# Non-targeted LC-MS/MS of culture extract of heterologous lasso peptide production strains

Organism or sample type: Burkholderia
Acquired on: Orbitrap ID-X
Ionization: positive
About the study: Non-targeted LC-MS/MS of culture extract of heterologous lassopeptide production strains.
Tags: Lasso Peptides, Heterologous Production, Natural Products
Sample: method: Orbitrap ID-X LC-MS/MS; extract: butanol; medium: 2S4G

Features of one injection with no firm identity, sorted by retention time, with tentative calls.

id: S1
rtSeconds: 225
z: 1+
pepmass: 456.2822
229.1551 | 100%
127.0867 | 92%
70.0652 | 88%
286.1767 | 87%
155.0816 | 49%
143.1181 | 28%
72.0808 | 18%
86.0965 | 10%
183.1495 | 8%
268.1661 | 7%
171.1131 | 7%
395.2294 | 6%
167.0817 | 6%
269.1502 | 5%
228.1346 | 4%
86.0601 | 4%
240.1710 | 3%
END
Tentatively CCC(C)C(NC(=O)CNC(=O)C(CC(C)C)NC(=O)C1CCCN1C(=O)CN)C(=O)O or a related isomer (C21H37N5O6, [M+H]+).
Annotated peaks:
  70.0652 C4H8N+
  72.0808 C4H10N+
  86.0601 C4H8NO+
  86.0965 C5H12N+
  127.0867 C6H11N2O+
  143.1181 C7H15N2O+
  155.0816 C7H11N2O2+
  167.0817 C8H11N2O2+
  171.1131 C8H15N2O2+
  183.1495 C10H19N2O+
  228.1346 C10H18N3O3+
  229.1551 C11H21N2O3+
  268.1661 C13H22N3O3+
  269.1502 C13H21N2O4+
  286.1767 C13H24N3O4+
  395.2294 C19H31N4O5+

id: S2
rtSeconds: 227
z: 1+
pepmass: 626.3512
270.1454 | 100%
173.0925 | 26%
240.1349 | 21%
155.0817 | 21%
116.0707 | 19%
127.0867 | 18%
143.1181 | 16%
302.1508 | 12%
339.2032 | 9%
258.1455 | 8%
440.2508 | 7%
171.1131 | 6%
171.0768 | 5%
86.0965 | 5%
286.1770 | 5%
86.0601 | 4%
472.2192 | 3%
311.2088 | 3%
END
C28H48N7O9+; most likely C28H47N7O9 as [M+H]+. No structure assigned. Class: Polypeptides.
Annotated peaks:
  86.0965 C5H12N+
  116.0707 C5H10NO2+
  127.0867 C6H11N2O+
  143.1181 C7H15N2O+
  155.0817 C7H11N2O2+
  171.0768 C7H11N2O3+
  171.1131 C8H15N2O2+
  173.0925 C7H13N2O3+
  240.1349 C11H18N3O3+
  302.1508 C16H20N3O3+
  339.2032 C16H27N4O4+
  440.2508 C20H34N5O6+

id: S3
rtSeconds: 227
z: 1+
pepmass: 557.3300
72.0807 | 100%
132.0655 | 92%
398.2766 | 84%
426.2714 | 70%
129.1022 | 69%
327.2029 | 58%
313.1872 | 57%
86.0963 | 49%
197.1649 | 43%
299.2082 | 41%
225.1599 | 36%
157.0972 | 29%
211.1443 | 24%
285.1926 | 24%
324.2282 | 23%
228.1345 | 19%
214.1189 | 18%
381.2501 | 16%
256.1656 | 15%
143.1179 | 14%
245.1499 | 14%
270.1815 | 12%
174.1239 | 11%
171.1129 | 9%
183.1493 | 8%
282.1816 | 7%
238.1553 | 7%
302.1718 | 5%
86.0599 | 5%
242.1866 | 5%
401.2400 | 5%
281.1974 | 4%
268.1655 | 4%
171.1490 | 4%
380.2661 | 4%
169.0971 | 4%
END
C25H45N6O8+; most likely C25H44N6O8 as [M+H]+. No structure assigned.
Annotated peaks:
  72.0807 C4H10N+
  86.0599 C4H8NO+
  86.0963 C5H12N+
  129.1022 C6H13N2O+
  132.0655 C5H10NO3+
  143.1179 C7H15N2O+
  157.0972 C7H13N2O2+
  171.1129 C8H15N2O2+
  171.1490 C9H19N2O+
  174.1239 C7H16N3O2+
  183.1493 C10H19N2O+
  197.1649 C11H21N2O+
  211.1443 C11H19N2O2+
  214.1189 C9H16N3O3+
  225.1599 C12H21N2O2+
  228.1345 C10H18N3O3+
  238.1553 C12H20N3O2+
  242.1866 C12H24N3O2+
  245.1499 C11H21N2O4+
  256.1656 C12H22N3O3+
  268.1655 C13H22N3O3+
  270.1815 C13H24N3O3+
  281.1974 C14H25N4O2+
  282.1816 C14H24N3O3+
  285.1926 C13H25N4O3+
  299.2082 C14H27N4O3+
  302.1718 C13H24N3O5+
  324.2282 C17H30N3O3+
  401.2400 C18H33N4O6+
  426.2714 C20H36N5O5+

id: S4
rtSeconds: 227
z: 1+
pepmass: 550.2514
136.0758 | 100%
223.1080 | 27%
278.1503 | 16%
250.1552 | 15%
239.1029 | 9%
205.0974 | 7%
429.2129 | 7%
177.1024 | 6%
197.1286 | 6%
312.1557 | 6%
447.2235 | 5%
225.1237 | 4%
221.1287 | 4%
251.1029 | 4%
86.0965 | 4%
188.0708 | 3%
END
C25H36N5O9+; most likely C25H35N5O9 as [M+H]+. No structure assigned. This scan alone may not settle the call.
Annotated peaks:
  136.0758 C8H10NO+
  177.1024 C10H13N2O+
  197.1286 C10H17N2O2+
  205.0974 C11H13N2O2+
  221.1287 C12H17N2O2+
  223.1080 C11H15N2O3+
  225.1237 C11H17N2O3+
  239.1029 C11H15N2O4+
  250.1552 C13H20N3O2+
  251.1029 C12H15N2O4+
  278.1503 C14H20N3O3+
  312.1557 C14H22N3O5+
  447.2235 C22H31N4O6+

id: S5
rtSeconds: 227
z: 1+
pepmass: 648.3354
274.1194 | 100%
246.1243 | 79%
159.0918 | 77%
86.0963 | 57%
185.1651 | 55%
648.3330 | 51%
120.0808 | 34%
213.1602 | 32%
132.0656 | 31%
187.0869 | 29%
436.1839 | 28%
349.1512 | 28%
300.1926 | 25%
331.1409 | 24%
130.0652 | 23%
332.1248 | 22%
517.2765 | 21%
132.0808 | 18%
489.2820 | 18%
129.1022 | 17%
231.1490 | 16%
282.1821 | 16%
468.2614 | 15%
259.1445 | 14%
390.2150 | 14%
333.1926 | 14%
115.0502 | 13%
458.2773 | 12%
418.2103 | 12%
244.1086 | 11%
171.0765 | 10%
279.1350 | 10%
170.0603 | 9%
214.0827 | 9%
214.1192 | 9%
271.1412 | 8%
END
Best ion formula, uncertain: C28H47N7NaO9+. This ion alone may not settle the call.
Annotated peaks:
  86.0963 C5H12N+
  115.0502 C4H7N2O2+
  120.0808 C8H10N+
  129.1022 C6H13N2O+
  130.0652 C9H8N+
  132.0656 C5H10NO3+
  132.0808 C9H10N+
  159.0918 C10H11N2+
  170.0603 C11H8NO+
  171.0765 C7H11N2O3+
  185.1651 C10H21N2O+
  187.0869 C11H11N2O+
  213.1602 C11H21N2O2+
  214.0827 C8H12N3O4+
  214.1192 C9H16N3O3+
  231.1490 C14H19N2O+
  244.1086 C13H14N3O2+
  246.1243 C13H16N3O2+
  259.1445 C15H19N2O2+
  436.1839 C19H26N5O7+
  648.3330 precursor

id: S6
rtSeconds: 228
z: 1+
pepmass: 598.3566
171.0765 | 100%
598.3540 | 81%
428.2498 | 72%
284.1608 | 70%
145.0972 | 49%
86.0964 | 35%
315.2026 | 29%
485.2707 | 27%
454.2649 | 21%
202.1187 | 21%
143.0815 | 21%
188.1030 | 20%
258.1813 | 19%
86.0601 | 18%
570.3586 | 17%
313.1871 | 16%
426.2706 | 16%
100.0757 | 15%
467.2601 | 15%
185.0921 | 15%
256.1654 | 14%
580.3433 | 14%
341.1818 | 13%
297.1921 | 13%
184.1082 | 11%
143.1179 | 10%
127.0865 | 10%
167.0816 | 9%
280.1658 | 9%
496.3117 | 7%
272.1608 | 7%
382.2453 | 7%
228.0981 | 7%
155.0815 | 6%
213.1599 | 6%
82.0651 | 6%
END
C27H48N7O8+; most likely C27H47N7O8 as [M+H]+. No structure assigned.
Annotated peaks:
  82.0651 C5H8N+
  86.0601 C4H8NO+
  86.0964 C5H12N+
  100.0757 C5H10NO+
  127.0865 C6H11N2O+
  143.0815 C6H11N2O2+
  143.1179 C7H15N2O+
  145.0972 C6H13N2O2+
  155.0815 C7H11N2O2+
  167.0816 C8H11N2O2+
  171.0765 C7H11N2O3+
  184.1082 C8H14N3O2+
  185.0921 C8H13N2O3+
  188.1030 C7H14N3O3+
  202.1187 C8H16N3O3+
  213.1599 C11H21N2O2+
  228.0981 C9H14N3O4+
  256.1654 C12H22N3O3+
  258.1813 C12H24N3O3+
  272.1608 C12H22N3O4+
  280.1658 C14H22N3O3+
  284.1608 C13H22N3O4+
  315.2026 C14H27N4O4+
  341.1818 C15H25N4O5+
  426.2706 C20H36N5O5+
  428.2498 C19H34N5O6+
  454.2649 C21H36N5O6+
  467.2601 C21H35N6O6+
  485.2707 C21H37N6O7+
  496.3117 C24H42N5O6+
  580.3433 C27H46N7O7+
  598.3540 precursor

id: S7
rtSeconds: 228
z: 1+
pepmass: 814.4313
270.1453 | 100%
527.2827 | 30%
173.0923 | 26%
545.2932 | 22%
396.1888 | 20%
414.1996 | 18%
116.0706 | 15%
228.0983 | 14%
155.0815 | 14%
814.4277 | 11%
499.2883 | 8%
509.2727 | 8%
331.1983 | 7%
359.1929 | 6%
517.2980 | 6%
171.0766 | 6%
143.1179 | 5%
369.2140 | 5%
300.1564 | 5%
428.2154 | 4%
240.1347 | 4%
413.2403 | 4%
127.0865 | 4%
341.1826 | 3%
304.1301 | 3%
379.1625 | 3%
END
Low-mass fragments fit 173.0923 C7H13N2O3+, 171.0766 C7H11N2O3+, 155.0815 C7H11N2O2+, 143.1179 C7H15N2O+, 116.0706 C5H10NO2+.

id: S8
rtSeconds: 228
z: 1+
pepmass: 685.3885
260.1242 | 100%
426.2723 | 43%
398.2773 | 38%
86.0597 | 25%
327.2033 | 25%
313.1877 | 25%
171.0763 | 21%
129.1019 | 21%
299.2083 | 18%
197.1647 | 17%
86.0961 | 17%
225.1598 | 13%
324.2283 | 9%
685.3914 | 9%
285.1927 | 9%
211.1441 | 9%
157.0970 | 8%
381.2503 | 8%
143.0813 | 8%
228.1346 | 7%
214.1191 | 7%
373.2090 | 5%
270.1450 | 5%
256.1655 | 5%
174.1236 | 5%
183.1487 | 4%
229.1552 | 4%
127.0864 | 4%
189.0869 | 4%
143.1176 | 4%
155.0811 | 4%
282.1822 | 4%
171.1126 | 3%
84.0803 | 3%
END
Best ion formula, uncertain: C30H53N8O10+. This ion alone may not settle the call.
Annotated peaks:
  86.0597 C4H8NO+
  86.0961 C5H12N+
  127.0864 C6H11N2O+
  129.1019 C6H13N2O+
  143.0813 C6H11N2O2+
  157.0970 C7H13N2O2+
  171.0763 C7H11N2O3+
  174.1236 C7H16N3O2+
  183.1487 C10H19N2O+
  197.1647 C11H21N2O+
  211.1441 C11H19N2O2+
  214.1191 C9H16N3O3+
  225.1598 C12H21N2O2+
  228.1346 C10H18N3O3+
  229.1552 C11H21N2O3+
  256.1655 C12H22N3O3+
  260.1242 C10H18N3O5+
  270.1450 C12H20N3O4+
  285.1927 C13H25N4O3+
  299.2083 C14H27N4O3+
  324.2283 C17H30N3O3+
  381.2503 C19H33N4O4+
  398.2773 C19H36N5O4+
  426.2723 C20H36N5O5+
  685.3914 precursor

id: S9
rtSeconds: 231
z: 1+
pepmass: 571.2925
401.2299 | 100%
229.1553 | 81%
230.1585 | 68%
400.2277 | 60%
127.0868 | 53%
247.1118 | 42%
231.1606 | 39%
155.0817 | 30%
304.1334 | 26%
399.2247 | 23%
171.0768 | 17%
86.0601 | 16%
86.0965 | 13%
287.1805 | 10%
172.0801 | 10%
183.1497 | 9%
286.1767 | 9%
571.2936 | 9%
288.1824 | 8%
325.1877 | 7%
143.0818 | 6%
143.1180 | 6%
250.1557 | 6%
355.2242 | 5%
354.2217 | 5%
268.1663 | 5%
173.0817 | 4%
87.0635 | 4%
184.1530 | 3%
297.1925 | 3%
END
Low-mass fragments fit 171.0768 C7H11N2O3+, 155.0817 C7H11N2O2+, 143.1180 C7H15N2O+, 143.0818 C6H11N2O2+, 127.0868 C6H11N2O+, 86.0965 C5H12N+, 86.0601 C4H8NO+.

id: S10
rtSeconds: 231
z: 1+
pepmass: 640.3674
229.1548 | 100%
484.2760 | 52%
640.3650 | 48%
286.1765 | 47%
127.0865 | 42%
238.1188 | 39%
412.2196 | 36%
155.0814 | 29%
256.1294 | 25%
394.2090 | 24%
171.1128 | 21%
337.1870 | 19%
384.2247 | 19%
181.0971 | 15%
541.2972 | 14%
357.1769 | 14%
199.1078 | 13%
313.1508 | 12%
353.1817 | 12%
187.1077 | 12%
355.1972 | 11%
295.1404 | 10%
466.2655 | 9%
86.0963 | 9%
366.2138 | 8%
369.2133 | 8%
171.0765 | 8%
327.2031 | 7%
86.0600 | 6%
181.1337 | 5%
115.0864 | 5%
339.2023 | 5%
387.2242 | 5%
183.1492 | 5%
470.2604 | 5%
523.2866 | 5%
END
C29H50N7O9+; most likely C29H49N7O9 as [M+H]+. No structure assigned. This scan alone may not settle the call.
Annotated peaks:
  86.0600 C4H8NO+
  86.0963 C5H12N+
  115.0864 C5H11N2O+
  127.0865 C6H11N2O+
  155.0814 C7H11N2O2+
  171.0765 C7H11N2O3+
  171.1128 C8H15N2O2+
  181.0971 C9H13N2O2+
  181.1337 C10H17N2O+
  183.1492 C10H19N2O+
  187.1077 C8H15N2O3+
  199.1078 C9H15N2O3+
  229.1548 C11H21N2O3+
  238.1188 C11H16N3O3+
  256.1294 C11H18N3O4+
  295.1404 C13H19N4O4+
  313.1508 C13H21N4O5+
  327.2031 C15H27N4O4+
  357.1769 C15H25N4O6+
  384.2247 C17H30N5O5+
  387.2242 C17H31N4O6+
  394.2090 C18H28N5O5+
  412.2196 C18H30N5O6+
  466.2655 C22H36N5O6+
  470.2604 C21H36N5O7+
  484.2760 C22H38N5O7+
  523.2866 C24H39N6O7+
  541.2972 C24H41N6O8+
  640.3650 precursor

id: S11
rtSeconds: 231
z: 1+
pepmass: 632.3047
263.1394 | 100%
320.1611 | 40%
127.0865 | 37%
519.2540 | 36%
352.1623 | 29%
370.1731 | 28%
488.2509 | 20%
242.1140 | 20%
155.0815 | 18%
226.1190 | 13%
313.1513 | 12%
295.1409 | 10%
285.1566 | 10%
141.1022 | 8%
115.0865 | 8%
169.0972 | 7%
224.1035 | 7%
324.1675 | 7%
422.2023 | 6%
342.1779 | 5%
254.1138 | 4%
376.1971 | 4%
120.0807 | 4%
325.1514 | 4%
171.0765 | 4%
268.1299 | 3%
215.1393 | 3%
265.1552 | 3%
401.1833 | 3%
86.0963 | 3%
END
Low-mass fragments fit 169.0972 C8H13N2O2+, 155.0815 C7H11N2O2+, 141.1022 C7H13N2O+, 127.0865 C6H11N2O+, 115.0865 C5H11N2O+.

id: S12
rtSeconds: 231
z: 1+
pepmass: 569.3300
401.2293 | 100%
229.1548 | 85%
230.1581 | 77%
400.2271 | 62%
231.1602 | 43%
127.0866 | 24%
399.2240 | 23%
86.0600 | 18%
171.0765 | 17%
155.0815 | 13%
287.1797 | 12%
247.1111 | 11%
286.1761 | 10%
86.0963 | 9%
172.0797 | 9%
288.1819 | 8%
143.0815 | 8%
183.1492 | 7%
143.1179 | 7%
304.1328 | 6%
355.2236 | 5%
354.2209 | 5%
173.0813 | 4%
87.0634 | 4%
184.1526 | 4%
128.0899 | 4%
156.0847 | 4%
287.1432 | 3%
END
C26H45N6O8+; most likely C26H44N6O8 as [M+H]+. No structure assigned. This scan alone may not settle the call.
Annotated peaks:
  86.0600 C4H8NO+
  86.0963 C5H12N+
  127.0866 C6H11N2O+
  143.0815 C6H11N2O2+
  143.1179 C7H15N2O+
  155.0815 C7H11N2O2+
  171.0765 C7H11N2O3+
  183.1492 C10H19N2O+
  229.1548 C11H21N2O3+
  231.1602 C13H19N4+
  247.1111 C18H15O+
  286.1761 C13H24N3O4+
  287.1797 C22H23+
  288.1819 C15H22N5O+
  304.1328 C20H18NO2+
  355.2236 C18H31N2O5+
  399.2240 C18H31N4O6+
  401.2293 C19H33N2O7+

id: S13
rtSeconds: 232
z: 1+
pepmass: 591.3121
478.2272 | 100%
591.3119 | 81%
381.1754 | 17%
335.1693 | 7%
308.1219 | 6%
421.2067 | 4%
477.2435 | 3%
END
C26H44N6NaO8+; most likely C26H44N6O8 as [M+Na]+. No structure assigned. This ion alone may not settle the call.
Annotated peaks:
  308.1219 C12H19N3NaO5+
  381.1754 C15H26N4NaO6+
  478.2272 C20H33N5NaO7+
  591.3119 precursor

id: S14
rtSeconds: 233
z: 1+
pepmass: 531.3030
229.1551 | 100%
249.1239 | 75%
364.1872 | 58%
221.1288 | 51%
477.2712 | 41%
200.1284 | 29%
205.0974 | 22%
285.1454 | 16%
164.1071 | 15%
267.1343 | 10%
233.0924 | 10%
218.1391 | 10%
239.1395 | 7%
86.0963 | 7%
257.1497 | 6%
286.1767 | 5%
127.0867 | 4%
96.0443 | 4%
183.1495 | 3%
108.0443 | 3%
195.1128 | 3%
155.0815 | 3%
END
Mass differences fit 3 H2O to 477.2712. Low-mass fragments fit 164.1071 C10H14NO+, 86.0963 C5H12N+. Formula candidates: C24H43N4O9+, score 0.24.

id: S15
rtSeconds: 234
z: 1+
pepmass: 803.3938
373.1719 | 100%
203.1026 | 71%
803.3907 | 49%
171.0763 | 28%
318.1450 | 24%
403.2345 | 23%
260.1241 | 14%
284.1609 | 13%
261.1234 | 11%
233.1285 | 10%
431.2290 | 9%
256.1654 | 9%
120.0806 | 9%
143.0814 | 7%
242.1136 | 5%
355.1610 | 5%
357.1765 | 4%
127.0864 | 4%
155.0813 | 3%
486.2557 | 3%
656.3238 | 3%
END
Low-mass fragments fit 171.0763 C7H11N2O3+, 143.0814 C6H11N2O2+, 120.0806 C8H10N+.

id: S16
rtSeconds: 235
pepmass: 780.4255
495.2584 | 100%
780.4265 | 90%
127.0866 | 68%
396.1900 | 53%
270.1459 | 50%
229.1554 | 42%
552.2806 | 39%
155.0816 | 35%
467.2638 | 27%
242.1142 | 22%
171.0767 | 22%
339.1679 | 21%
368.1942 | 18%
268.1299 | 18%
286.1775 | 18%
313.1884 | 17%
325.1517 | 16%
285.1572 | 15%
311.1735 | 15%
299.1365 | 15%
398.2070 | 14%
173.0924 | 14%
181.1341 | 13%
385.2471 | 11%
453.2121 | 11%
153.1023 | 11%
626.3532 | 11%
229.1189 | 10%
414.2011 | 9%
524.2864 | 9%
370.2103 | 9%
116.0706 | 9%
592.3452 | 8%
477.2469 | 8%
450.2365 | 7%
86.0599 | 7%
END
Low-mass fragments fit 173.0924 C7H13N2O3+, 171.0767 C7H11N2O3+, 155.0816 C7H11N2O2+, 153.1023 C8H13N2O+, 127.0866 C6H11N2O+, 116.0706 C5H10NO2+, 86.0599 C4H8NO+.
